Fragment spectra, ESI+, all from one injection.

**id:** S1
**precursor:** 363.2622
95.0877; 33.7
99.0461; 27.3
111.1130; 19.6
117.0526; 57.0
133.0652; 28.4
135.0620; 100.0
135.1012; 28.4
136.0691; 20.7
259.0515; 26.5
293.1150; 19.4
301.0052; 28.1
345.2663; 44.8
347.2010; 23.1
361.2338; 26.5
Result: Low-mass fragments fit 135.1012 C6H15O3+. Retention 359 s.

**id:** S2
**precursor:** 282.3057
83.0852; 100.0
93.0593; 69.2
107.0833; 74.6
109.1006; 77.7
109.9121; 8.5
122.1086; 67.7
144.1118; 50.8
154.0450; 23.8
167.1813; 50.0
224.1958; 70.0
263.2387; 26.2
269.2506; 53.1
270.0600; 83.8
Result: No confident match or formula. Retention 361 s.

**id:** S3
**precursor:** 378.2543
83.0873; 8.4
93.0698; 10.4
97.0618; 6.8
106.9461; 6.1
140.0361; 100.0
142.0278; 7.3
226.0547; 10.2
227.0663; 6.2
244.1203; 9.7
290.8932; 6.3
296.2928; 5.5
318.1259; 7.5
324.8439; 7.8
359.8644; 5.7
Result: Low-mass fragments fit 83.0873 C6H11+. Candidate ion formulas, none certain: C24H32N3O+ (score 0.12, explains 41%). Retention 383 s.

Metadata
Organism or sample type: Homo sapiens
Mass spectrometer: maXis
Study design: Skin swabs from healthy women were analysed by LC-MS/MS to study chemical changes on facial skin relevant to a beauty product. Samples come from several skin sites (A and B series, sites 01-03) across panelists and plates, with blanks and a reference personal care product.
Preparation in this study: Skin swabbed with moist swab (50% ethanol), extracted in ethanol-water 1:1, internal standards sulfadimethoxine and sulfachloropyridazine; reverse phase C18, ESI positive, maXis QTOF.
This injection: clinical group: healthy; extract: ethanol-water 1:1; material: facial skin swab; method: C18 reverse phase, ESI positive, maXis
Project: Shiseido skin samples
Keywords: skin, beauty products
